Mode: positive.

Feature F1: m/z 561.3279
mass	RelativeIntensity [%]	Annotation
55.0548	30.8	C4H7+
67.0546	12.3	C5H7+
69.0703	11.6	C5H9+
79.0544	9.3	C6H7+
83.0857	66.3	C6H11+
93.0698	12.1	C7H9+
97.1013	65.2	C7H13+
107.0856	28.8	C8H11+
111.0804	29.7	C7H11O+
125.0960	100.0	C8H13O+
129.0909	12.7	C7H13O2+
135.0804	14.8	C9H11O+
139.0752	14.5	C8H11O2+
143.1066	13.4	C8H15O2+
153.0911	13.9	C9H13O2+
157.0857	14.3	C8H13O3+
171.1015	18.4	C9H15O3+
175.0963	52.2	C8H15O4+
189.1119	87.8	C9H17O4+
213.1121	42.3	C11H17O4+
227.1277	75.4	C12H19O4+
245.1377	22.7	C12H21O5+
355.2107	32.0	C19H31O6+
369.2291	22.1
373.2225	37.5	C19H33O7+ (loss of C9H16O4)
387.2377	19.0	C20H35O7+ (loss of C8H14O4)
401.2172	23.2	C20H33O8+ (loss of C8H16O3)
525.3039	11.4	C28H45O9+ (loss of 2 H2O)
ID: Tentative composition C28H49O11+. It comes off at 5.3 min.

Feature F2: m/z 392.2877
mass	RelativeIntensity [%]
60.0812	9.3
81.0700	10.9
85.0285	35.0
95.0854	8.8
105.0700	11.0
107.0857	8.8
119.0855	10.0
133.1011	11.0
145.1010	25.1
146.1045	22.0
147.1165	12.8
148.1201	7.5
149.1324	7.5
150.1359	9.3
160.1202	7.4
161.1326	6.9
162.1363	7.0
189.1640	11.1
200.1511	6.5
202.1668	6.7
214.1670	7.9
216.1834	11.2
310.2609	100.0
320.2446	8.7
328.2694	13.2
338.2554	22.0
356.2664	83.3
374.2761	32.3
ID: Mass differences fit H2O to 374.2761, 2 H2O to 356.2664, 3 H2O to 338.2554. Small ions: 161.1326 C12H17+, 149.1324 C11H17+, 147.1165 C11H15+, 145.1010 C11H13+, 133.1011 C10H13+, 119.0855 C9H11+, 107.0857 C8H11+, 105.0700 C8H9+, 95.0854 C7H11+, 85.0285 C4H5O2+, 81.0700 C6H9+, 60.0812 C3H10N+. Often a marker: 85.0285 (the acylcarnitine marker); isomers are possible. Formula: undetermined. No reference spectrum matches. It comes off at 5.5 min.

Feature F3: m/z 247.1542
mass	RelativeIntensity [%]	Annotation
69.0703	6.8	C5H9+ (loss of C7H14O5)
79.0546	6.8	C6H7+ (loss of C6H16O5)
81.0699	11.5	C6H9+ (loss of C6H14O5)
89.0234	10.9	C3H5O3+ (loss of C9H18O2)
91.0542	10.2	C7H7+ (loss of C5H16O5)
93.0701	15.5	C7H9+ (loss of C5H14O5)
95.0857	16.9	C7H11+ (loss of C5H12O5)
105.0698	12.1	C8H9+ (loss of C4H14O5)
107.0857	15.4	C8H11+ (loss of C4H12O5)
109.0646	7.0	C7H9O+ (loss of C5H14O4)
109.1010	10.3	C8H13+ (loss of C4H10O5)
119.0857	16.8	C9H11+ (loss of C3H12O5)
121.1009	10.5	C9H13+ (loss of C3H10O5)
124.0869	100.0
131.0854	13.0	C10H11+ (loss of C2H12O5)
133.1008	16.1	C10H13+ (loss of C2H10O5)
135.1168	6.9	C10H15+ (loss of C2H8O5)
145.1011	18.1	C11H13+ (loss of CH10O5)
147.1171	14.9	C11H15+ (loss of CH8O5)
149.0962	7.1	C10H13O+ (loss of C2H10O4)
159.1168	17.4
169.1010	7.3
173.1323	9.0
187.1478	26.3
201.1638	21.9
211.1481	10.5
224.1250	8.0
229.1579	14.8
ID: Ion C12H23O5+, likely [M+H]+ of C12H22O5; structure open. A better scan would help confirm this. Estimated probability 0.83. It comes off at 5.2 min.
Ranked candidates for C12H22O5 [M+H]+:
  dibutyl (s)-malate, CCCCOC(=O)CC(O)C(=O)OCCCC 0.21
  other 0.79

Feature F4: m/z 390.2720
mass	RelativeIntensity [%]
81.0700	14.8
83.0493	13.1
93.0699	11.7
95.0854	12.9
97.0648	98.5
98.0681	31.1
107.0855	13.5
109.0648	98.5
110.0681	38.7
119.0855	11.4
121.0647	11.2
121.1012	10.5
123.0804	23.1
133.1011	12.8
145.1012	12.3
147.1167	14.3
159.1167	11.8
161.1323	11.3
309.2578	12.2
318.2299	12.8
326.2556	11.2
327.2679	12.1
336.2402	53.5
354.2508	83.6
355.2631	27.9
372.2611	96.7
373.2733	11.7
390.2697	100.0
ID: Ion C24H37O4+, likely [M+H]+ of C24H36O4; structure open. Likely class: Steroids and steroid derivatives. What was isolated is the M+1 isotope of that ion. Estimated probability 0.75. It comes off at 5.3 min.

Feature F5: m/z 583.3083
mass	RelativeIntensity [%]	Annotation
55.0547	10.4	C4H7+
67.0544	5.5	C5H7+
69.0700	5.0	C5H9+
79.0543	6.2	C6H7+
81.0698	4.1	C6H9+
83.0856	18.1	C6H11+
95.0853	3.2	C7H11+
97.1012	19.1	C7H13+
107.0851	7.9	C8H11+
111.0801	9.5	C7H11O+
123.0415	11.7	C5H8NaO2+
125.0961	24.6	C8H13O+
143.1067	3.8	C8H15O2+
153.0901	4.7	C9H13O2+
169.0835	4.2	C7H14NaO3+
171.1006	4.2	C9H15O3+
183.0999	13.4	C8H16NaO3+
183.1133	3.7
189.1116	13.0	C9H17O4+
197.0782	10.5	C8H14NaO4+
211.0940	22.2	C9H16NaO4+
213.1112	5.0	C11H17O4+
227.1275	18.2	C12H19O4+
395.2030	29.1	C19H32NaO7+ (loss of C9H16O4)
409.2196	16.6	C20H34NaO7+ (loss of C8H14O4)
423.1972	10.1
437.2107	5.8
583.3078	100.0	precursor
ID: Tentative composition C28H48NaO11+. Estimated probability 0.57. It comes off at 5.3 min.

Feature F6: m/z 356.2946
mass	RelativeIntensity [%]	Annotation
81.0700	26.1	C6H9+
93.0699	17.1	C7H9+
95.0855	28.8	C7H11+
107.0855	28.8	C8H11+
109.1011	34.0	C8H13+
119.0855	19.6	C9H11+
121.1011	28.7	C9H13+
133.1011	19.5	C10H13+
135.1167	26.5	C10H15+
145.1011	33.8	C11H13+
146.1045	23.7
147.1168	33.3	C11H15+
148.1202	20.1
149.1325	27.4	C11H17+
159.1169	17.6	C12H15+ (loss of C12H23NO)
161.1325	23.5	C12H17+ (loss of C12H21NO)
199.1479	17.7	C15H19+ (loss of C9H19NO)
200.1513	22.9
201.1636	16.4	C15H21+ (loss of C9H17NO)
202.1671	17.5
214.1671	21.2
215.1795	25.5	C16H23+ (loss of C8H15NO)
216.1828	25.2
246.1574	17.8
310.2609	100.0
320.2452	19.1
338.2556	54.6
339.2683	23.1	C24H35O+ (loss of NH3)
ID: Tentative composition C24H38NO+. Estimated probability 0.68. It comes off at 5.2 min.
Ranked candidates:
  CC(CCC(N)=O)C1CCC2C3CCC4CC(O)CCC4(C)C3CC(O)C12C as [M+H-2H2O]+ 0.39
  CC(CCC(N)=O)C1CCC2C3CC=C4CC(O)CCC4(C)C3CCC12C as [M+H-H2O]+ 0.03
  other 0.58

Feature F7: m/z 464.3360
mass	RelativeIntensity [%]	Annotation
81.0702	22.0	C6H9+
93.0700	19.5	C7H9+
95.0856	29.4	C7H11+
105.0699	17.0	C8H9+
107.0856	25.2	C8H11+
109.1012	25.0	C8H13+
121.1012	24.6	C9H13+
126.0220	100.0
135.1166	24.1	C10H15+
145.1010	21.4	C11H13+
147.1166	35.7	C11H15+
159.1163	19.3	C12H15+
161.1328	21.6	C12H17+
169.1014	16.7	C13H13+
175.1482	18.2	C13H19+
183.1169	17.6	C14H15+
201.1644	24.4	C15H21+
208.0642	22.6
211.1474	20.3	C16H19+
215.1795	39.6	C16H23+
239.1793	18.2	C18H23+
265.1950	41.8
321.2586	25.9	C24H33+ (loss of CH14NNaO5)
339.2682	40.8	C24H35O+ (loss of CH12NNaO4)
347.2726	25.6
365.2850	23.4
393.2784	59.4
411.2895	45.5
ID: Tentative composition C25H47NNaO5+. This ion alone may not settle the call. Estimated probability 0.83. It comes off at 5.4 min.

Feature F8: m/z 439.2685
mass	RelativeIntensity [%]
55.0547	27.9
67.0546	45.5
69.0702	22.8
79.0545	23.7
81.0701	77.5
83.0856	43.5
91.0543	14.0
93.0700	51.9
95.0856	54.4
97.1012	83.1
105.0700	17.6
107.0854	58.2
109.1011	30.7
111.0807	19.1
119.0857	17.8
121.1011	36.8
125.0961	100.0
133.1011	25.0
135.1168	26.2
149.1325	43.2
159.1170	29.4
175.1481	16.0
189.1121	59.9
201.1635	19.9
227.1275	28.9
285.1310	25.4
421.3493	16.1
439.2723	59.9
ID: Candidate ion formulas, none certain: C24H39O7+ 0.86. The first would be C24H38O7 as [M+H]+. Under C24H39O7+: fragments: 227.1275 C12H19O4+, 201.1635 C15H21+, 189.1121 C9H17O4+, 175.1481 C13H19+, 159.1170 C12H15+, 149.1325 C11H17+, 135.1168 C10H15+, 133.1011 C10H13+, 125.0961 C8H13O+, 121.1011 C9H13+, 119.0857 C9H11+, 111.0807 C7H11O+, 109.1011 C8H13+, 107.0854 C8H11+, 105.0700 C8H9+, 97.1012 C7H13+, 95.0856 C7H11+, 93.0700 C7H9+, 91.0543 C7H7+, 83.0856 C6H11+, 81.0701 C6H9+, 79.0545 C6H7+, 69.0702 C5H9+, 67.0546 C5H7+, 55.0547 C4H7+. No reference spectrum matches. It comes off at 5.2 min.

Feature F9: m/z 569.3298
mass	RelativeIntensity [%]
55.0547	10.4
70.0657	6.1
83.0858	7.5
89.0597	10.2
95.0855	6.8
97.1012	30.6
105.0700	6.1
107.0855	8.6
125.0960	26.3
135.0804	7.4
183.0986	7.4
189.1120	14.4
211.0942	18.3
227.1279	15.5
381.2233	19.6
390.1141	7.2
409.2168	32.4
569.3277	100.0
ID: Small ions: 135.0804 C9H11O+, 125.0960 C8H13O+, 107.0855 C8H11+, 105.0700 C8H9+, 97.1012 C7H13+, 95.0855 C7H11+, 89.0597 C4H9O2+, 83.0858 C6H11+, 70.0657 C4H8N+, 55.0547 C4H7+. Often a marker: 89.0597 (polyethylene glycol unit), 70.0657 (proline immonium); isomers are possible. Formula: undetermined. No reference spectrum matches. It comes off at 5.4 min.

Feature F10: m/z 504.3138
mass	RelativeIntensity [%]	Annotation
81.0700	45.9	C6H9+
93.0699	20.7	C7H9+
95.0855	64.9	C7H11+
105.0699	23.3	C8H9+
107.0855	37.0	C8H11+
109.1011	43.2	C8H13+
119.0855	29.1	C9H11+
121.1012	44.4	C9H13+
126.0219	43.9	C2H8NO3S+
133.1011	34.2	C10H13+
135.1167	49.9	C10H15+
145.1011	34.6	C11H13+
147.1168	53.2	C11H15+
149.1325	41.3	C11H17+
159.1168	64.2	C12H15+
161.1324	64.9	C12H17+
163.1482	21.8	C12H19+
173.1324	47.9	C13H17+
175.1481	54.3	C13H19+
185.1327	20.7	C14H17+
187.1481	36.1	C14H19+
189.1638	29.3	C14H21+
201.1636	100.0	C15H21+
215.1794	43.8	C16H23+
323.2730	37.7	C24H35+ (loss of C5H11NO4S)
351.3046	39.9	C26H39+ (loss of C3H7NO4S)
379.2995	87.3	C27H39O+ (loss of C2H7NO3S)
504.3136	78.7	precursor
ID: Tentative composition C29H46NO4S+. This ion alone may not settle the call. Estimated probability 0.89. It comes off at 5.2 min.

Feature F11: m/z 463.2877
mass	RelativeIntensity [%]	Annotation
69.0702	16.3	C5H9+
81.0701	26.5	C6H9+
83.0855	11.6	C6H11+
89.0598	11.2
93.0700	14.0	C7H9+
95.0855	32.1	C7H11+
105.0699	18.7	C8H9+
107.0855	20.8	C8H11+
109.1012	26.2	C8H13+
119.0854	18.0	C9H11+
121.1011	15.1	C9H13+
133.1013	19.4	C10H13+
145.1012	27.5	C11H13+
147.1168	31.6	C11H15+
159.1166	20.1	C12H15+
161.1328	11.9	C12H17+
173.1327	11.5	C13H17+
199.1481	13.6	C15H19+
213.1642	24.1	C16H21+
215.1795	15.9	C16H23+
227.1791	12.7	C17H23+
241.1948	15.8	C18H25+
243.0844	16.9	C15H15OS+
255.2112	13.7	C19H27+
341.1553	13.6
365.3205	33.2	C27H41+ (loss of H2O4S)
383.3302	28.1	C27H43O+ (loss of SO3)
463.2876	100.0	precursor
ID: Ion C27H43O4S+, likely [M+H-2H2O]+ of C27H46O6S; structure open. Estimated probability 0.89. It comes off at 5.2 min.

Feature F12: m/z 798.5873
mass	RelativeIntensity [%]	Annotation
145.1013	7.5	C11H13+
149.1319	4.0	C11H17+
215.1786	4.6	C16H23+
309.2573	57.0	C23H33+
337.2528	13.9	C24H33O+
355.2635	54.5	C24H35O2+
373.2742	76.4	C24H37O3+
391.2343	7.6
391.2844	100.0	C24H39O4+
410.0991	4.0
512.9536	4.6
543.4052	5.0	C34H55O5+
619.4861	4.4	C45H63O+ (loss of C3H17NO7)
ID: Tentatively 12-Ketolithocholic acid, CC(CCC(=O)O)C1CCC2C3CCC4CC(O)CCC4(C)C3CC(=O)C12C (C24H38O4, [2M+NH4]+). This ion alone may not settle the call. Estimated probability 0.50. It comes off at 5.5 min.

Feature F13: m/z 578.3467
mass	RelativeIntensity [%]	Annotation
55.0548	2.4	C4H7+
59.0496	19.3	C3H7O+
83.0861	3.1	C6H11+
97.1010	4.4	C7H13+
101.0595	2.7	C5H9O2+
125.0960	8.5	C8H13O+
150.1514	2.6
165.7980	2.7
175.0956	2.6	C8H15O4+
188.0683	14.0	C9H11NNaO2+
189.1127	5.7	C9H17O4+
227.1281	5.9	C12H19O4+
295.2769	2.8
373.2234	4.5
413.2646	23.6
543.3182	3.3
560.3356	6.5	C33H47NNaO5+ (loss of H2O)
578.3448	100.0	precursor
ID: Composition C33H49NNaO6+; not identified further. This ion alone may not settle the call. Estimated probability 0.91. It comes off at 5.3 min.

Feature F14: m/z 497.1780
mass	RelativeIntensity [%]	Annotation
129.0523	5.2	C4H10NaO3+
233.0784	39.2	C11H14NaO4+
277.0677	4.2	C12H14NaO6+
381.0946	16.2	C19H18NaO7+ (loss of C6H12O2)
497.1778	100.0	precursor
ID: Ion C25H30NaO9+, likely [M+Na]+ of C25H30O9; structure open. Estimated probability 0.89. It comes off at 5.4 min.

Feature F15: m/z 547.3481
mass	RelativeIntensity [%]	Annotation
55.0548	22.2	C4H7+
67.0546	10.7	C5H7+
69.0338	4.2	C4H5O+
69.0702	5.9	C5H9+
79.0545	13.2	C6H7+
81.0701	8.8	C6H9+
83.0857	18.0	C6H11+
97.1012	68.6	C7H13+
107.0855	25.7	C8H11+
125.0961	100.0	C8H13O+
135.0806	4.8	C9H11O+
143.1068	21.5	C8H15O2+
153.0911	12.1	C9H13O2+
171.1011	9.4	C9H15O3+
189.1120	77.1	C9H17O4+
199.1326	8.8	C11H19O3+
217.1433	16.5	C11H21O4+
227.1275	20.4	C12H19O4+
245.1384	21.4	C12H21O5+
267.1953	5.4	C16H27O3+
359.2434	20.9	C19H35O6+ (loss of C9H16O4)
369.2274	21.0	C20H33O6+ (loss of C8H18O4)
387.2377	44.3	C20H35O7+ (loss of C8H16O3)
511.3256	5.2	C28H47O8+ (loss of 2 H2O)
529.3370	9.1	C28H49O9+ (loss of H2O)
ID: Ion C28H51O10+, likely [M+H]+ of C28H50O10; structure open. Estimated probability 0.83. It comes off at 5.4 min.

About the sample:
Source given for the study: environmental samples
MS platform: Q Exactive
This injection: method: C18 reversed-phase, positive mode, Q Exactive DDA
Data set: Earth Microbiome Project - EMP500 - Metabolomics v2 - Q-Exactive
